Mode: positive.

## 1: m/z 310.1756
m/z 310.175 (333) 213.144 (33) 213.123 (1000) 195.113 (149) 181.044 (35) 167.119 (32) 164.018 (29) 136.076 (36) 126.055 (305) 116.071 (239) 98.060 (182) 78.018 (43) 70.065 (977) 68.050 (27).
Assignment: Likely Pro-Pro-Pro, O=C(O)C1CCCN1C(=O)C1CCCN1C(=O)C1CCCN1 or a close isomer (C15H23N3O4, [M+H]+). Class: Polypeptides. Retention time: 24 s.
Annotated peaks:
  310.175 C15H24N3O4+ (precursor)
  213.123 C10H17N2O3+ loss of C5H7NO
  195.113 C10H15N2O2+ loss of C5H9NO2
  126.055 C6H8NO2+ loss of C9H16N2O2
  116.071 C5H10NO2+ loss of C10H14N2O2
  98.060 C5H8NO+
  70.065 C4H8N+
Ranked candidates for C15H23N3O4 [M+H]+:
  79% Pro-Pro-Pro, O=C(O)C1CCCN1C(=O)C1CCCN1C(=O)C1CCCN1
  21% something else

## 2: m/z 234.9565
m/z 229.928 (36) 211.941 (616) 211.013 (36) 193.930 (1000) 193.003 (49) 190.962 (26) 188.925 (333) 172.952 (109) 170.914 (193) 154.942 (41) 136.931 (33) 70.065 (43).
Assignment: Reads as inorganic or metal-containing ion. Retention time: 24 s.

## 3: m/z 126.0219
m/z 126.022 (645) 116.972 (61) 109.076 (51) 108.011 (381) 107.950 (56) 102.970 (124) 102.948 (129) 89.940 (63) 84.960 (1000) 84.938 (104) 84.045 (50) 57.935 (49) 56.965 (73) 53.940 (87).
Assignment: Taurine, NCCS(=O)(=O)O; C2H7NO3S, [M+H]+. No standard was run. Much of the strong signal is not assigned to this ion. Retention time: 25 s.

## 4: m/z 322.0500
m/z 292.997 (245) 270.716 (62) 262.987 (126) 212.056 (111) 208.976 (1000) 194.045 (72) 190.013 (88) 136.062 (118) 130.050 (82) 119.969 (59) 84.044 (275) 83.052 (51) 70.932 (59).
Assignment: No annotation. Retention time: 26 s.

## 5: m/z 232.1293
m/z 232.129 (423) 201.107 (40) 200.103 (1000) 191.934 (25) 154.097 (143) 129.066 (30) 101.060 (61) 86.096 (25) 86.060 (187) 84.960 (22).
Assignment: Ion C9H18N3O4+, likely [M+H]+ of C9H17N3O4; structure open. Class: Carboxylic acids and derivatives. This scan alone may not settle the call. Retention time: 27 s.
Annotated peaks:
  232.129 C9H18N3O4+ (precursor)
  200.103 C8H14N3O3+ loss of CH4O
  154.097 C7H12N3O+ loss of C2H6O3
  101.060 C5H9O2+ loss of C4H9N3O2
  86.060 C4H8NO+ loss of C5H10N2O3

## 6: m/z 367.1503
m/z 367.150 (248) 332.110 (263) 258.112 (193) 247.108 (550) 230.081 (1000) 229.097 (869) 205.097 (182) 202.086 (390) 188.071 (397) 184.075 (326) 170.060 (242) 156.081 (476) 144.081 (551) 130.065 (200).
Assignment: Formula candidates: C17H23N2O7+ (92% of fragment height). If right, neutral C17H22N2O7, [M+H]+. Assuming C17H23N2O7+: fragment formulas: 258.112 C15H16NO3+, 247.108 C13H15N2O3+, 230.081 C13H12NO3+, 229.097 C13H13N2O2+, 205.097 C11H13N2O2+, 202.086 C12H12NO2+, 188.071 C11H10NO2+, 184.075 C12H10NO+, 170.060 C11H8NO+, 156.081 C11H10N+, 144.081 C10H10N+, 130.065 C9H8N+. Neutral losses: C6H10O5 to 205.097. Retention time: 27 s.

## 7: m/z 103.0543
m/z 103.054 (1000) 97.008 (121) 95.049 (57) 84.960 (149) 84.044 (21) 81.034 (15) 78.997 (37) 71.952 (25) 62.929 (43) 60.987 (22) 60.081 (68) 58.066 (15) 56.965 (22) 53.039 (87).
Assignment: The ion is C8H7+. This scan alone may not settle the call. Retention time: 30 s.

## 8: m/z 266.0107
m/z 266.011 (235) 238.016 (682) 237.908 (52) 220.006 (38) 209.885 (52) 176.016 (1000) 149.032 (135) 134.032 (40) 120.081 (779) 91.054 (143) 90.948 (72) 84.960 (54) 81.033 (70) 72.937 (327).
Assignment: Likely iron adduct ion: FeC10H12NO4+. This scan alone may not settle the call. Retention time: 30 s.

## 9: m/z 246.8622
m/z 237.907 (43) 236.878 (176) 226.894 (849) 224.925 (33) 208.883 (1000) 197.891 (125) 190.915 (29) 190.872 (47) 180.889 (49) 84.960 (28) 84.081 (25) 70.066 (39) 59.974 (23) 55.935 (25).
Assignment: Reads as inorganic or metal-containing ion. Retention time: 31 s.

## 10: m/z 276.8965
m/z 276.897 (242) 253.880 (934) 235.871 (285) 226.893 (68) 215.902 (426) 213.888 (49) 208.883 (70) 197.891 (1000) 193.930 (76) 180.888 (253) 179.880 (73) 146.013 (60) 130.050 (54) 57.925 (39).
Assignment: Reads as inorganic or metal-containing ion. Retention time: 33 s.

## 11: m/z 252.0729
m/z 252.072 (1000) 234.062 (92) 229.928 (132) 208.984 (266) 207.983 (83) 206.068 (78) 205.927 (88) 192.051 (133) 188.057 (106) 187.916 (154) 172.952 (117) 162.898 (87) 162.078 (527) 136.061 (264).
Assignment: [M+H]+ of C9H9N5O4; best candidate, uncertain: 2-(9H-purin-6-ylamino)butanedioic acid, O=C(O)CC(Nc1ncnc2[nH]cnc12)C(=O)O. Retention time: 34 s.

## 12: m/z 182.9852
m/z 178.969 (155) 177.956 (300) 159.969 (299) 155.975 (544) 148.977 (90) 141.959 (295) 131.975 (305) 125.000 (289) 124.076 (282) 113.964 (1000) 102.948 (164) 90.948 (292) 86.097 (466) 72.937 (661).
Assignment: Reads as inorganic or metal-containing ion. Retention time: 34 s.

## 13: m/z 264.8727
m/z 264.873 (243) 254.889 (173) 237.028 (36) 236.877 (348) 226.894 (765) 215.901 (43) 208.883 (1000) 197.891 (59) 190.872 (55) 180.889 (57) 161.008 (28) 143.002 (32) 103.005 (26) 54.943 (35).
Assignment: Reads as inorganic or metal-containing ion. Retention time: 34 s.

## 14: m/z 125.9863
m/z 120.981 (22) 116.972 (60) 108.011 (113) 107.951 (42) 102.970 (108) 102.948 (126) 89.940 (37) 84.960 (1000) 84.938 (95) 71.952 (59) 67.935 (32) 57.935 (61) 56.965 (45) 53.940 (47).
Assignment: Reads as inorganic or metal-containing ion. Retention time: 35 s.

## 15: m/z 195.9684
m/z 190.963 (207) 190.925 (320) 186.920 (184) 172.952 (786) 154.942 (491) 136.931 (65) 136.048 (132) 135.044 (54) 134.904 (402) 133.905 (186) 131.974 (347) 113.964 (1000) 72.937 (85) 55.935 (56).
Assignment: Reads as inorganic or metal-containing ion. Retention time: 36 s.

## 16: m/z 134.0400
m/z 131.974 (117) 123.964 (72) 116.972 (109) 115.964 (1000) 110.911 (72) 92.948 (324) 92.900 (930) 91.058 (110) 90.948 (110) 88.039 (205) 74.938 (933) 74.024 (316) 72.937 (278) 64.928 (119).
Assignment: Unknown. Retention time: 36 s.

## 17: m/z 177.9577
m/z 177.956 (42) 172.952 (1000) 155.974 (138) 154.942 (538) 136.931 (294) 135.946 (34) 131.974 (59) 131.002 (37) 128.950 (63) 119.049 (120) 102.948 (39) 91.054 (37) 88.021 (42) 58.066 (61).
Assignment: Reads as inorganic or metal-containing ion. Retention time: 37 s.

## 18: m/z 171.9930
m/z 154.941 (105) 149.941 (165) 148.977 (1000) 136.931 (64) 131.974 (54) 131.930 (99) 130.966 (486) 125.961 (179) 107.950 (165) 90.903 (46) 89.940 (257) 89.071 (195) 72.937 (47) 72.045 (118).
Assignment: Reads as inorganic or metal-containing ion. Retention time: 38 s.

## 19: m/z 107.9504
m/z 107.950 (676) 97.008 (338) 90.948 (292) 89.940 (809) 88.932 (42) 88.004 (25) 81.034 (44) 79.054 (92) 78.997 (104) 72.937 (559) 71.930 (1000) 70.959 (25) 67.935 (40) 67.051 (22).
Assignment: Reads as inorganic or metal-containing ion. Retention time: 39 s.

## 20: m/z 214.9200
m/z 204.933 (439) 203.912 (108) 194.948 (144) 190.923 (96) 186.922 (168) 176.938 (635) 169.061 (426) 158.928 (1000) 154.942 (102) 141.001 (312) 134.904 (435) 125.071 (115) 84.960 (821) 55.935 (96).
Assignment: Reads as inorganic or metal-containing ion. Retention time: 39 s.

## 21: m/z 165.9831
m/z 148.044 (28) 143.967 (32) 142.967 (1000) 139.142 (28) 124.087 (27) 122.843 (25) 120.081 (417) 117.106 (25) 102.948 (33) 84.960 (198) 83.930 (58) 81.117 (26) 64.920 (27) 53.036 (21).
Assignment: Reads as inorganic or metal-containing ion. Retention time: 40 s.

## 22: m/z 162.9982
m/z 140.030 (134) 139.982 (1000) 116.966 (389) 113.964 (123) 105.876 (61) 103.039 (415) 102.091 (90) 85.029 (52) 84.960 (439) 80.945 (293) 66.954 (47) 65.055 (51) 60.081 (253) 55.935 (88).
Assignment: Reads as inorganic or metal-containing ion. Retention time: 40 s.

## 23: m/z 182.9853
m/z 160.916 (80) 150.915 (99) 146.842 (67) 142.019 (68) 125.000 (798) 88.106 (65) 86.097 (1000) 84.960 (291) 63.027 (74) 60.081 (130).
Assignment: Reads as inorganic or metal-containing ion. This scan alone may not settle the call. Retention time: 41 s.

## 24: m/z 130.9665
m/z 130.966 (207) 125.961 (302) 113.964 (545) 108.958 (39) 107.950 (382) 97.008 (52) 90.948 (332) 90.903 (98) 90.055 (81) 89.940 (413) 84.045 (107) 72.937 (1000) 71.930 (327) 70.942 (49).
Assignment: Reads as inorganic or metal-containing ion. Retention time: 42 s.

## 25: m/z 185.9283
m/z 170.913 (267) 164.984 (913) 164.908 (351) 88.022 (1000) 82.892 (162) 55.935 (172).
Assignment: Reads as inorganic or metal-containing ion. Retention time: 42 s.

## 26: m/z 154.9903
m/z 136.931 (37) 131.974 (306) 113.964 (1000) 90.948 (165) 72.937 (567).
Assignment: Reads as inorganic or metal-containing ion. Retention time: 43 s.

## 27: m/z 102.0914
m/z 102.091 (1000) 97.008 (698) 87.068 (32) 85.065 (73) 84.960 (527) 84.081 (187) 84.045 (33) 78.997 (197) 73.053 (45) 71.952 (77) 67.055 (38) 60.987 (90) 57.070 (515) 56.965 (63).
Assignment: The ion is C5H12NO+. Retention time: 43 s.

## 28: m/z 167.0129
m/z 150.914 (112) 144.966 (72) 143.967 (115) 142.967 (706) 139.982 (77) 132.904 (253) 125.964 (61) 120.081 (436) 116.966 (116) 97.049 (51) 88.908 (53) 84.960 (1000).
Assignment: Reads as inorganic or metal-containing ion. Retention time: 43 s.

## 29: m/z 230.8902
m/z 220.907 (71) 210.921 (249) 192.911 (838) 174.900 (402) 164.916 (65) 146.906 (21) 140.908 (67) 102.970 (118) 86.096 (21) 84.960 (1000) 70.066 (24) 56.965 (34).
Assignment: Reads as inorganic or metal-containing ion. Retention time: 45 s.

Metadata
Organism: Mus musculus
Acquired on: Q Exactive
Preparation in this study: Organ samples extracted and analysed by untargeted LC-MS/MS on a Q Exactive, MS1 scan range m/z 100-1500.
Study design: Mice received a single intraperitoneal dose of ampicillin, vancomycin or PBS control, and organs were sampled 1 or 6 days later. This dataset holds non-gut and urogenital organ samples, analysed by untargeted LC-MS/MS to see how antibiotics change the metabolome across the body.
Sex: female
Dataset: ABX 3D Mouse Plates 22-28
